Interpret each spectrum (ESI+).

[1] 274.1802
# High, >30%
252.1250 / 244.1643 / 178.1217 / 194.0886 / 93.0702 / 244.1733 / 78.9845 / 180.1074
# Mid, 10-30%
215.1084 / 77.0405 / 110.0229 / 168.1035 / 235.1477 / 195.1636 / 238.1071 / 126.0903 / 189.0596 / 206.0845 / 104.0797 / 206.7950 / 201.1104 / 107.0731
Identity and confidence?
Low-mass fragments fit 104.0797 C3H10N3O+, 93.0702 C7H9+. Formula: undetermined. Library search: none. The spectrum may be mixed. Eluted at 1485 s. Collision energy 15.

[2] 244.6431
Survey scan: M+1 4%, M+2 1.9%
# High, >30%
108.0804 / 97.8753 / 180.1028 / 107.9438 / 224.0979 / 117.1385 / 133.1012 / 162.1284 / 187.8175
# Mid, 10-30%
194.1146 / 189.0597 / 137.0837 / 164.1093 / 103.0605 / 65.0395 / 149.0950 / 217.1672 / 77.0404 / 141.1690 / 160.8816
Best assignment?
Formula: undetermined. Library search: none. Eluted at 1484 s. Collision energy 15.

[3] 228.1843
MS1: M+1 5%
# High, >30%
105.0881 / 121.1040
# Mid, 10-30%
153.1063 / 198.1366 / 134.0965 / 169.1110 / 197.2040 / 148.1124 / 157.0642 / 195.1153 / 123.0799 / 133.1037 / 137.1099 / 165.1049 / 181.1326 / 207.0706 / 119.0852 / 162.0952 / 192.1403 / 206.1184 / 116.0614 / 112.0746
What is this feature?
Losses from the precursor: C3H9N to 169.1110. Formula: undetermined. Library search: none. Eluted at 1485 s. Collision energy 15.

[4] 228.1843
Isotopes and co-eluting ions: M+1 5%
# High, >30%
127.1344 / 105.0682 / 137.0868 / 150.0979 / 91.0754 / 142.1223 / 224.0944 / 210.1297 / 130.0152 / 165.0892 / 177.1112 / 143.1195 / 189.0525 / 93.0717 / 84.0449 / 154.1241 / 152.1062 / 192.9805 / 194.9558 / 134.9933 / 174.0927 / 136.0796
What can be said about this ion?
Formula: undetermined. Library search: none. Eluted at 1485 s. Collision energy 15.

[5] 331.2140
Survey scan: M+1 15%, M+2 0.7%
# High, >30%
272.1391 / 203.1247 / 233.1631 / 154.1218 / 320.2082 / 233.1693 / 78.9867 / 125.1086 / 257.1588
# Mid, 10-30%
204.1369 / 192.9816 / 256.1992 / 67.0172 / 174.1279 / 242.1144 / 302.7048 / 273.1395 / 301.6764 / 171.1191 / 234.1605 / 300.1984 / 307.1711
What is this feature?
Losses from the precursor: C3H9N to 272.1391. Low-mass fragments fit 125.1086 C7H13N2+. Formula: undetermined. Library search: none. Eluted at 1485 s. Collision energy 15.

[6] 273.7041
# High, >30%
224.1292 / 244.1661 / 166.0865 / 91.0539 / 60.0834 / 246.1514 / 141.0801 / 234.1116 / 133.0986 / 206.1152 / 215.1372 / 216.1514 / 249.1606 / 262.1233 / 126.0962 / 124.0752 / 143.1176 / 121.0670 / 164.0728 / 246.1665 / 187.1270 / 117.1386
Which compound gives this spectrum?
Likely multiply charged ion. This ion alone may not settle the call. (p = 0.90) The spectrum may be mixed. Eluted at 1484 s. Collision energy 15.

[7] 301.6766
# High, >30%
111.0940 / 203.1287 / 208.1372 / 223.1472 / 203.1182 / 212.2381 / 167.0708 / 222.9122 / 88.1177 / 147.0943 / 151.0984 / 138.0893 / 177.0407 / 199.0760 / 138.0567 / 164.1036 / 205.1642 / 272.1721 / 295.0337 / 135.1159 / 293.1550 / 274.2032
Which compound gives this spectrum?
Formula: undetermined. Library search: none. The spectrum may be mixed. Eluted at 1486 s. Collision energy 15.

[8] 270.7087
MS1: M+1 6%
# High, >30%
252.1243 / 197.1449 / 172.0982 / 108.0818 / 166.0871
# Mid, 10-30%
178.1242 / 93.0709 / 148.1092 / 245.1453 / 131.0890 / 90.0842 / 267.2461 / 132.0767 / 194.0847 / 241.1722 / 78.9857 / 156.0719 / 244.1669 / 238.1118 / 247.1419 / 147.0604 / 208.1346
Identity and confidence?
Formula: undetermined. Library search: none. Eluted at 1488 s. Collision energy 15.

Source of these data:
Mass spectrometer: Waters SYNAPT G2-S
